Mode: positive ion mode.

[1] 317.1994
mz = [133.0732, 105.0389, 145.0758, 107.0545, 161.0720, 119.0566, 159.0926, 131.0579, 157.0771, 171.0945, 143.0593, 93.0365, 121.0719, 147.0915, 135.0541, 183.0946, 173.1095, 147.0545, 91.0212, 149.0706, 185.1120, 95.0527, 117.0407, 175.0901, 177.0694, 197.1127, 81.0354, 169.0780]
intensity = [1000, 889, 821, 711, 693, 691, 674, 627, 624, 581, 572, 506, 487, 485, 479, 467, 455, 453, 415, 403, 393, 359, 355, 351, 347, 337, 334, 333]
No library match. No formula scored well. By mass alone: 145.0758 C9H9N2+. RT = 344 s

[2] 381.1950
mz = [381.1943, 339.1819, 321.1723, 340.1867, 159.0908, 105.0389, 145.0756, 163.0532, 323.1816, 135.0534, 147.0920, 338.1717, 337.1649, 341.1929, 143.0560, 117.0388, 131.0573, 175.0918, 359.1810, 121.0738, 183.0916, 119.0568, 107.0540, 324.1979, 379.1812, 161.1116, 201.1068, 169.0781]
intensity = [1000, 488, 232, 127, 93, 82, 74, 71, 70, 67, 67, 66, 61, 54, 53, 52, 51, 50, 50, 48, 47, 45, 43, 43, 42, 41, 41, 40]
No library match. No formula scored well. Neutral losses: C2H4O2 to 321.1723. By mass alone: 145.0756 C9H9N2+. RT = 331 s

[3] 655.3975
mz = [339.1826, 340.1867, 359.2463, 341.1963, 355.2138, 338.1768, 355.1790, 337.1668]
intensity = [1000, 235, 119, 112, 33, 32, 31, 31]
Composition C40H56NaO6+; not identified further. RT = 341 s

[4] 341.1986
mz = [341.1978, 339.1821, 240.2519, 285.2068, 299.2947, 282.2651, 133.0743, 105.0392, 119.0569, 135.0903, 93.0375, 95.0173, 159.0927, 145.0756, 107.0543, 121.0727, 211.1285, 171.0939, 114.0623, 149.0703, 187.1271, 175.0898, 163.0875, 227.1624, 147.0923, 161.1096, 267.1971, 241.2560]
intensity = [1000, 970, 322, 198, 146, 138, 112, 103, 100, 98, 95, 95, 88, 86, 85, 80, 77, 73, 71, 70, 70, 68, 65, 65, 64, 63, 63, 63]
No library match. No formula scored well. By mass alone: 145.0756 C9H9N2+. RT = 338 s

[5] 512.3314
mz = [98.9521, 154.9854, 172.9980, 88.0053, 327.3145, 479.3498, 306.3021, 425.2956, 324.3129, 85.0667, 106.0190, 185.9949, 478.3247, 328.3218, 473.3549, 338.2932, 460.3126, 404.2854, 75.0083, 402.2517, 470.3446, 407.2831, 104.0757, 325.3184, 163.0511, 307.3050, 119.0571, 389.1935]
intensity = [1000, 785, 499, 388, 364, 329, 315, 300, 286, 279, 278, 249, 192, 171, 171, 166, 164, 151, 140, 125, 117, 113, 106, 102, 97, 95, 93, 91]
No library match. No formula scored well. By mass alone: 75.0083 C2H3O3+. RT = 367 s

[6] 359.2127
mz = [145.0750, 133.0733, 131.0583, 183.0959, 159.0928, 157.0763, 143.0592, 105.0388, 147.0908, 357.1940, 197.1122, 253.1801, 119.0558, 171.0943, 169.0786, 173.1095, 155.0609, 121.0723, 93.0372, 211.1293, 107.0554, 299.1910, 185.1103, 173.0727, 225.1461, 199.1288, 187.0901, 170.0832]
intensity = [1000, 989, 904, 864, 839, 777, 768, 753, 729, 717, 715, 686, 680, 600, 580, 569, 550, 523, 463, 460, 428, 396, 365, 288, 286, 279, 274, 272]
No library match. No formula scored well. Neutral losses: C2H4O2 to 299.1910. By mass alone: 155.0609 C10H7N2+. RT = 346 s

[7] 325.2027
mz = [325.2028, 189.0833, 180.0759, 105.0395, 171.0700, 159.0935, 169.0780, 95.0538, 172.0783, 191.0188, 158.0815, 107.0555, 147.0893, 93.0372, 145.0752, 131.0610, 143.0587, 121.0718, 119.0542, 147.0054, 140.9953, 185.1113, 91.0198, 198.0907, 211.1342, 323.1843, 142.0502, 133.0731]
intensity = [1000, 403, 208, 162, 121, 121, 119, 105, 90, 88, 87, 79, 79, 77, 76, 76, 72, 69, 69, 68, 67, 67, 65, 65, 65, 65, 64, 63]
Ion formula probably C18H29O5+. May be an in-source fragment. Much of the strong signal is not assigned to this ion. RT = 338 s

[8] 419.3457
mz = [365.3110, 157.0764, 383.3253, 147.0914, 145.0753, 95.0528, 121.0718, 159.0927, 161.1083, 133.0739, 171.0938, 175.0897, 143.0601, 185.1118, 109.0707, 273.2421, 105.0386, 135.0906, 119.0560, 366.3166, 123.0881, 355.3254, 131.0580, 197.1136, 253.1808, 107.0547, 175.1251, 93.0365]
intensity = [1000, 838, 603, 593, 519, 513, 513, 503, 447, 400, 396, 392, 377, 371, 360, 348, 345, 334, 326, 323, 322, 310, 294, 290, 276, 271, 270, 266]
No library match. No formula scored well. By mass alone: 143.0601 C9H7N2+. RT = 352 s

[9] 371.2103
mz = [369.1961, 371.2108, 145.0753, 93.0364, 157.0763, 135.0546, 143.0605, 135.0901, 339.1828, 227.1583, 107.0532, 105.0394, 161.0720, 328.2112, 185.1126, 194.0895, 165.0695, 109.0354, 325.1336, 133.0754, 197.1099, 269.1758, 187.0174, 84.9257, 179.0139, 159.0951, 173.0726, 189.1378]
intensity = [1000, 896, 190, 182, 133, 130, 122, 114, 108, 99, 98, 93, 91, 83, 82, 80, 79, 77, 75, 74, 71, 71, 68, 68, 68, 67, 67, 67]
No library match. No formula scored well. Neutral losses: CH4O to 339.1828. By mass alone: 143.0605 C9H7N2+. RT = 348 s

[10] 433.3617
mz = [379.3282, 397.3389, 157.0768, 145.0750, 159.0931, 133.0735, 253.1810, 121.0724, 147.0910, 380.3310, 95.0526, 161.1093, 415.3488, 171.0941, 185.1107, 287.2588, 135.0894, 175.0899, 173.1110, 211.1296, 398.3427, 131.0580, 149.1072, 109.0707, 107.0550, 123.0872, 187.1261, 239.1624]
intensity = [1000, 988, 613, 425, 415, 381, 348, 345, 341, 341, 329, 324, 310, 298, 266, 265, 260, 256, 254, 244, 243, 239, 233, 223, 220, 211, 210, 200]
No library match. No formula scored well. Neutral losses: 2 H2O to 397.3389, 3 H2O to 379.3282. By mass alone: 149.1072 C9H13N2+. RT = 369 s

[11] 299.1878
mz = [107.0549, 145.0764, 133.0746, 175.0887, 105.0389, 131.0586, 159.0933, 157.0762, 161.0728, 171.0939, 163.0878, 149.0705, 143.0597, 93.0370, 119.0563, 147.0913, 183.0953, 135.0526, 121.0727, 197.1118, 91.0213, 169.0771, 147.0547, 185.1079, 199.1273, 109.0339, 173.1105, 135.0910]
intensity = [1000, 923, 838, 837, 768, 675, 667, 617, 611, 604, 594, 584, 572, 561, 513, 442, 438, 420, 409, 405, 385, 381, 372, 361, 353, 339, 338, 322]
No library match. No formula scored well. By mass alone: 145.0764 C9H9N2+. RT = 351 s

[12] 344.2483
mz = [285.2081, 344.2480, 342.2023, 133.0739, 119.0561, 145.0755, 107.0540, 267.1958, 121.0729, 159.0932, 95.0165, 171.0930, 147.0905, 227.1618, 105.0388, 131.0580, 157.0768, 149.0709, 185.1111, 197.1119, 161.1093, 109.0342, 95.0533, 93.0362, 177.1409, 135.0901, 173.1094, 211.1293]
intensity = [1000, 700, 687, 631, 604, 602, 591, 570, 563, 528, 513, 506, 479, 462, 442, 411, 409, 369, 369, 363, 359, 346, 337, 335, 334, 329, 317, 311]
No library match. No formula scored well. RT = 337 s

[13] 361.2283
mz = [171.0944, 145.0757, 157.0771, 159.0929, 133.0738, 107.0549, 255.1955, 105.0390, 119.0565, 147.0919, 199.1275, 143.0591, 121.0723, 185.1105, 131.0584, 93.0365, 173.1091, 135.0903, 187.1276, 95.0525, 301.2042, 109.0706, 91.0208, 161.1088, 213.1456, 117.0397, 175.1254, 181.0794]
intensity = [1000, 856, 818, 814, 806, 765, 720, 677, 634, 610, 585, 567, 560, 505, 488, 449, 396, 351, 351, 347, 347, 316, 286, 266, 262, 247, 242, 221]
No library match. No formula scored well. By mass alone: 145.0757 C9H9N2+. RT = 360 s

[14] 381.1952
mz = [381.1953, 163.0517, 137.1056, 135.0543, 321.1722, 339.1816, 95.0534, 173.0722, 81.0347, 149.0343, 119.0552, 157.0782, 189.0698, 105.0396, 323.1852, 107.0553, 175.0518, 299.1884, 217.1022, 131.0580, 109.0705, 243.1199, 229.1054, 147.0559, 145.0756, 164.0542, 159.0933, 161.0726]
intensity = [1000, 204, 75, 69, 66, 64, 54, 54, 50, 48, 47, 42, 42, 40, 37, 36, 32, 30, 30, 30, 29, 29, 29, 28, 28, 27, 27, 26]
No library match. No formula scored well. Neutral losses: C2H4O2 to 321.1722. By mass alone: 145.0756 C9H9N2+. RT = 365 s

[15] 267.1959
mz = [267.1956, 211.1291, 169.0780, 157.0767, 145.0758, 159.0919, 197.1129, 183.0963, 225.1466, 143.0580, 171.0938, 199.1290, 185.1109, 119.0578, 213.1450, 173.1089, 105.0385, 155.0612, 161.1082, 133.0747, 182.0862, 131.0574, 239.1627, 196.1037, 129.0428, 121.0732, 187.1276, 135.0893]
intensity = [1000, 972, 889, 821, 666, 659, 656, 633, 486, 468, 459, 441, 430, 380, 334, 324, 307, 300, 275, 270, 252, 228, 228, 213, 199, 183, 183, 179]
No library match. No formula scored well. RT = 340 s

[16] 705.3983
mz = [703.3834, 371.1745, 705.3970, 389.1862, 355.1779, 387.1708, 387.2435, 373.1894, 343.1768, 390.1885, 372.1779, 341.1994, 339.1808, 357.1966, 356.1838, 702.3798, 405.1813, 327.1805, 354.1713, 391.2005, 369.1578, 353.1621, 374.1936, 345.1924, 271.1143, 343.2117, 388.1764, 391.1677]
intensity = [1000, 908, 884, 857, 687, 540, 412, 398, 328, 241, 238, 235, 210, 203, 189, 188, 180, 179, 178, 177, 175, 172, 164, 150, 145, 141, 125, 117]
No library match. No formula scored well. RT = 359 s

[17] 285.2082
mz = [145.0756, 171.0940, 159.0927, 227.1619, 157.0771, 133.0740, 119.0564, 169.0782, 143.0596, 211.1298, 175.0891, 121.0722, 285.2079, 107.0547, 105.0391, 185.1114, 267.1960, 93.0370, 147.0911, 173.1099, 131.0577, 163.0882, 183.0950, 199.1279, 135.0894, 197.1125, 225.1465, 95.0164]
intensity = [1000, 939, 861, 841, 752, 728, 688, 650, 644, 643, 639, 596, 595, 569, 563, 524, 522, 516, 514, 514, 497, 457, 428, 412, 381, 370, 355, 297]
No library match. No formula scored well. Neutral losses: H2O to 267.1960. By mass alone: 145.0756 C9H9N2+. RT = 331 s

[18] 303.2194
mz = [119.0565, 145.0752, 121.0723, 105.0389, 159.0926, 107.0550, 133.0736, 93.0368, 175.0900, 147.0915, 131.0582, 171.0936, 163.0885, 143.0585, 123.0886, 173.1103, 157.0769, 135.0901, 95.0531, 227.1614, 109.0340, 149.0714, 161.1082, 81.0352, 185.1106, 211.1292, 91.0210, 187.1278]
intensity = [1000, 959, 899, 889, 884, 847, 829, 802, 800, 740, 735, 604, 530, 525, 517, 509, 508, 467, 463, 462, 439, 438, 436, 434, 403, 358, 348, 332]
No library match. No formula scored well. RT = 352 s

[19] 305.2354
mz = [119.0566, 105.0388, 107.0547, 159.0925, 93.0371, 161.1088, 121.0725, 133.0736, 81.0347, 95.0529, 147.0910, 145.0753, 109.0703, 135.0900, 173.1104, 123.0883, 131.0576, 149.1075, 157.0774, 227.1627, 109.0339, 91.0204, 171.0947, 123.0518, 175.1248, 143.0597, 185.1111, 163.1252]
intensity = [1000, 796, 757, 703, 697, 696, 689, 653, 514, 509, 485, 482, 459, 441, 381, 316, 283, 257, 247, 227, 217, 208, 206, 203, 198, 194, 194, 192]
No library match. No formula scored well. By mass alone: 149.1075 C9H13N2+. RT = 367 s

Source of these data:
Source: Sarcophyton glaucum
Mass spectrometer: maXis
Genotype: clade D
Material: soft coral tissue, dried
Extract: dichloromethane-methanol (1:1)
Latitude and longitude as deposited: 7.54 N, 134.47 E
Method: C18 reverse phase, ESI positive, maXis
Dataset: Sarcophyton coral samples from Palau
